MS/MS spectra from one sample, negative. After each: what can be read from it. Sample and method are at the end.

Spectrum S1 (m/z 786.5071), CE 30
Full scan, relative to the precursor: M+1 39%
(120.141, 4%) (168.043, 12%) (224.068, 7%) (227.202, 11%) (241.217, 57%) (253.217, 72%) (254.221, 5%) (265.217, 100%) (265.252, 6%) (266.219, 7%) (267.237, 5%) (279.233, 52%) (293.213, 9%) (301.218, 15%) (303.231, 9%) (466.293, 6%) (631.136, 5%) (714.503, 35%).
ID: Tentatively the lipid PE 40:8 (C45H74NO8P, [M-H]-). A better scan would help confirm this. Retention 518 s.
Fragment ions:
m/z 168.043 C4H11NO4P-
m/z 227.202 C14H27O2-
m/z 241.217 C15H29O2-
m/z 253.217 C16H29O2-
m/z 265.217 C17H29O2-
m/z 279.233 C18H31O2-
m/z 301.218 C20H29O2-
m/z 466.293 C22H45NO7P-

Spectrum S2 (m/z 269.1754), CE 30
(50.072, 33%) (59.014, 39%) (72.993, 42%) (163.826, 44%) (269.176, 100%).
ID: Likely formula C15H26O4 ([M-H]-, ion C15H25O4-). The spectrum may be mixed. Retention 518 s.
Fragment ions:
m/z 59.014 C2H3O2-
m/z 72.993 C2HO3-
m/z 269.176 C15H25O4- (precursor)

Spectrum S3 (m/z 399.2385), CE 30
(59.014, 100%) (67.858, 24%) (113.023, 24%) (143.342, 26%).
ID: Composition C21H35O7-; not identified further. A better scan would help confirm this. The spectrum may be mixed. Retention 518 s.
Fragment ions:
m/z 59.014 C2H3O2-

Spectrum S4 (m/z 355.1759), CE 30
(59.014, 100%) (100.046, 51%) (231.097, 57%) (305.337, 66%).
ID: Best ion formula, uncertain: C18H27O7-. A better scan would help confirm this. The spectrum may be mixed. Retention 519 s.

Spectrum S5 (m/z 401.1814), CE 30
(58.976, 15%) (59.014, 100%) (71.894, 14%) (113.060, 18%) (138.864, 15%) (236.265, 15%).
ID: Best ion formula, uncertain: C19H29O9-. The spectrum may be mixed. Retention 519 s.
Fragment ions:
m/z 59.014 C2H3O2-
m/z 113.060 C6H9O2-

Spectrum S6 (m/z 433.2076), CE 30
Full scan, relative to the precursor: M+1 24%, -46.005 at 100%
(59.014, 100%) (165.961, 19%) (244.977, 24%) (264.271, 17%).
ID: Composition C20H33O10-; not identified further. A better scan would help confirm this. Retention 519 s.
Fragment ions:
m/z 59.014 C2H3O2-

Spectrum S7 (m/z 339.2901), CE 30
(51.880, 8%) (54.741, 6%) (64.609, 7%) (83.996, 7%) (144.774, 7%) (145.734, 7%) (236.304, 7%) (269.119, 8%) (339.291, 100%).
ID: Best ion formula, uncertain: C21H39O3-. A better scan would help confirm this. The spectrum may be mixed. Retention 519 s.

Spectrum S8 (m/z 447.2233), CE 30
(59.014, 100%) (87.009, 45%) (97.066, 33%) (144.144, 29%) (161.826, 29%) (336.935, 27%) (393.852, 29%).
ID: Best ion formula, uncertain: C21H35O10-. The spectrum may be mixed. Retention 520 s.
Fragment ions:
m/z 59.014 C2H3O2-
m/z 87.009 C3H3O3-
m/z 97.066 C6H9O-

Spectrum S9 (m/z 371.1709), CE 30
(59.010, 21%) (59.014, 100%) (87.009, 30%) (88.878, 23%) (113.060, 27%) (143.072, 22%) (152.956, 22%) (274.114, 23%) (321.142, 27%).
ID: Best ion formula, uncertain: C18H27O8-. A better scan would help confirm this. The spectrum may be mixed. Retention 520 s.
Fragment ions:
m/z 59.014 C2H3O2-
m/z 87.009 C3H3O3-
m/z 113.060 C6H9O2-
m/z 143.072 C7H11O3-

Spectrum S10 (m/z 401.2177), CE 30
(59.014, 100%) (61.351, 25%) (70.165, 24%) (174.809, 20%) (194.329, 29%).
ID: Composition C20H33O8-; not identified further. A better scan would help confirm this. The spectrum may be mixed. Retention 520 s.
Fragment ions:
m/z 59.014 C2H3O2-

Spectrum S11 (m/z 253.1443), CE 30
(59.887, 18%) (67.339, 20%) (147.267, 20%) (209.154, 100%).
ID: Likely formula C14H22O4 ([M-H]-, ion C14H21O4-). A better scan would help confirm this. The spectrum may be mixed. Retention 520 s.
Fragment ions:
m/z 209.154 C13H21O2-
Ranked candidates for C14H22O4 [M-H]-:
C=C1C(=O)OC(CCCCCCCC)C1C(=O)O 0.23
4-methyl-2-octyl-5-oxo-2H-furan-3-carboxylic acid, CCCCCCCCC1OC(=O)C(C)=C1C(=O)O 0.03
none of these 0.74

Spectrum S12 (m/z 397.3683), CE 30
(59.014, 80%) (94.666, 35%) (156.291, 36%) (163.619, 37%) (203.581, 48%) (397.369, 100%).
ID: Composition C25H49O3-; not identified further. A better scan would help confirm this. The spectrum may be mixed. Retention 520 s.

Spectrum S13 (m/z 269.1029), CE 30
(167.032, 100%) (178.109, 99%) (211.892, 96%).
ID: Best ion formula, uncertain: C13H17O6-. A better scan would help confirm this. The spectrum may be mixed. Retention 520 s.

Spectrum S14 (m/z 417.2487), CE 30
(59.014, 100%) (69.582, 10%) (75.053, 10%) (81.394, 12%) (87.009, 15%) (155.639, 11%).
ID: Best ion formula, uncertain: C21H37O8-. The spectrum may be mixed. Retention 520 s.
Fragment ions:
m/z 59.014 C2H3O2-
m/z 87.009 C3H3O3-

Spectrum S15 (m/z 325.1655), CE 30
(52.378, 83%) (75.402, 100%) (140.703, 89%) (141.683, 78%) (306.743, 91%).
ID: Best ion formula, uncertain: C17H25O6-. This ion alone may not settle the call. The spectrum may be mixed. Retention 520 s.

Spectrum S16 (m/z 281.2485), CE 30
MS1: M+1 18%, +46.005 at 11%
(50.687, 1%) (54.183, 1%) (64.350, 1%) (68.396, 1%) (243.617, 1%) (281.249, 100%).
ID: Best ion formula, uncertain: C18H33O2-. A better scan would help confirm this. Retention 521 s.

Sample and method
Species: Caenorhabditis elegans
MS platform: Thermo Orbitrap ID-X Tribrid
Medium: NGM plates with OP50, 51 mM NaCl
Time: day 1 adult
Genotype: wild type
Material: whole worms (day 1 adults)
Method: negative mode lipidomics, C18
This injection: sample source: C.Elegans tissue
Title: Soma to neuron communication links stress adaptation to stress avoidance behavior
